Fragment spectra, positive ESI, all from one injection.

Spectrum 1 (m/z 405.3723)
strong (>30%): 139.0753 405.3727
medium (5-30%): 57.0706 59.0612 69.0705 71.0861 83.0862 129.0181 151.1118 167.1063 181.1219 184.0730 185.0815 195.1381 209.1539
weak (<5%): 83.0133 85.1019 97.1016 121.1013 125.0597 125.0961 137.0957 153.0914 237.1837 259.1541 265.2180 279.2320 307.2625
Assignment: Formula candidates: C27H49O2+ (75% of fragment height). If C27H49O2+: fragment formulas: 307.2625 C20H35O2+, 279.2320 C18H31O2+, 265.2180 C17H29O2+, 209.1539 C13H21O2+, 195.1381 C12H19O2+, 181.1219 C11H17O2+, 167.1063 C10H15O2+, 153.0914 C9H13O2+, 151.1118 C10H15O+, 139.0753 C8H11O2+, 137.0957 C9H13O+, 125.0961 C8H13O+, 125.0597 C7H9O2+, 121.1013 C9H13+, 97.1016 C7H13+, 85.1019 C6H13+, 83.0862 C6H11+, 83.0133 C4H3O2+, 71.0861 C5H11+, 69.0705 C5H9+, 57.0706 C4H9+. RT = 6.2 min

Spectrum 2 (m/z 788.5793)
strong (>30%): 184.0735
medium (5-30%): 86.0971 [C5H12N+] 125.0001 [C2H6O4P+] 756.5542 [C42H79NO8P+ (loss of CH4O)]
weak (<5%): 59.0613 60.0816 185.0769 757.5554
Assignment: Ion formula probably C43H83NO9P+. RT = 6.3 min

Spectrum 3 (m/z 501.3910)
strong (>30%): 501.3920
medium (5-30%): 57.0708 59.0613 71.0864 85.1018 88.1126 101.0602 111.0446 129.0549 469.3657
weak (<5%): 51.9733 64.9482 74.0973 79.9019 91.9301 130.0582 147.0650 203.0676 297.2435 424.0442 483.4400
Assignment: Formula candidates: C27H53N2O6+ (80% of fragment height). Precursor loses CH4O to 469.3657. Small ions: 88.1126 C5H14N+, 85.1018 C6H13+, 74.0973 C4H12N+, 71.0864 C5H11+, 59.0613 C2H7N2+, 57.0708 C4H9+. RT = 6.3 min

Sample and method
Species: Homo sapiens
Extract: chloroform/methanol (2:1)
Material: plasma
Project: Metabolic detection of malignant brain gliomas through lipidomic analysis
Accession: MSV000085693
